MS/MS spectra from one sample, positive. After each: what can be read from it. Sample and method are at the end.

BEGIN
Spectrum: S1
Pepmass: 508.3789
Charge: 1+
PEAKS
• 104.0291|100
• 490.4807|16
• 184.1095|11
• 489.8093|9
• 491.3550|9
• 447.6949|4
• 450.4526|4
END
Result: Ion formula probably C26H55NO6P+. Some main peaks are unassigned, so the spectrum may be mixed. Elutes at 8.6 min.

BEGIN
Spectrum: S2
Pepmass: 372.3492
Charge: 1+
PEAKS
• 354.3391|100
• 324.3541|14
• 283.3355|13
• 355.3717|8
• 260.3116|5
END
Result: Mass differences fit H2O to 354.3391. Ion formula C22H46NO3+; adduct and structure open. This scan alone may not settle the call. Elutes at 8.6 min.

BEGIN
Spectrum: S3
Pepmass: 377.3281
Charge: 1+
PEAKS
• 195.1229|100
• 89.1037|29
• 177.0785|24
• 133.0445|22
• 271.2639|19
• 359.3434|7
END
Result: Ion formula probably C21H45O5+. Elutes at 8.7 min.
Candidates for C21H44O5 [M+H]+, with the chance of each: 2-[2-[2-(2-tridecoxyethoxy)ethoxy]ethoxy]ethanol, CCCCCCCCCCCCCOCCOCCOCCOCCO 0.34; none of these 0.66

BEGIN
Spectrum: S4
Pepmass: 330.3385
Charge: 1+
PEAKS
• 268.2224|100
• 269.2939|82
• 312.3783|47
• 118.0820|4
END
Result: Ion formula probably C20H44NO2+. Some main peaks are unassigned, so the spectrum may be mixed. Elutes at 8.8 min.

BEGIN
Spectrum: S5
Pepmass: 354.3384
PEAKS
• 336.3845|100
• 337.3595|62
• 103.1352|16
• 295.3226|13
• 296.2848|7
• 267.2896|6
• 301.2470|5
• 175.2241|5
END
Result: Ion formula C22H44NO2+; adduct and structure open. This scan alone may not settle the call. Some main peaks are unassigned, so the spectrum may be mixed. Elutes at 8.8 min.

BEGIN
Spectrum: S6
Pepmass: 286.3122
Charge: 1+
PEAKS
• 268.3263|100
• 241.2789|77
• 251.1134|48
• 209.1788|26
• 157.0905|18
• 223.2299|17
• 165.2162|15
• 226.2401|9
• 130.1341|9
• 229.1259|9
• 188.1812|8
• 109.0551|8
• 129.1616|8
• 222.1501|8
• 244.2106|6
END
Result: Ion formula probably C18H40NO+. Some main peaks are unassigned, so the spectrum may be mixed. Elutes at 8.9 min.

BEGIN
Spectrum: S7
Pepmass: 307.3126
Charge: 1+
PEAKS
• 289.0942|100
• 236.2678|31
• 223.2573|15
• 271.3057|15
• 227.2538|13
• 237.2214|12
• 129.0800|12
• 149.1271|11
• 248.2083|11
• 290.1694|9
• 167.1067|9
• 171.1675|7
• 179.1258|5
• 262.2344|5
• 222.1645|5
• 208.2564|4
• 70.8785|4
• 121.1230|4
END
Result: Ion formula probably C20H39N2+. This scan alone may not settle the call. Some main peaks are unassigned, so the spectrum may be mixed. Elutes at 8.9 min.

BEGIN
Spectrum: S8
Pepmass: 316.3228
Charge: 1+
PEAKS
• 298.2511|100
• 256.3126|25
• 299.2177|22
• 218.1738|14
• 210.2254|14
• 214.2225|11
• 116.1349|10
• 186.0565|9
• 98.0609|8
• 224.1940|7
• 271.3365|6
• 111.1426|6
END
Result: Ion formula probably C19H42NO2+. Some main peaks are unassigned, so the spectrum may be mixed. Elutes at 8.9 min.

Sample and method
Species: Homo sapiens
MS platform: LTQ Orbitrap Velos
Sample: strain: HEK293T; treatment: viral protein E plasmid; material: cells; time: 48 h
Data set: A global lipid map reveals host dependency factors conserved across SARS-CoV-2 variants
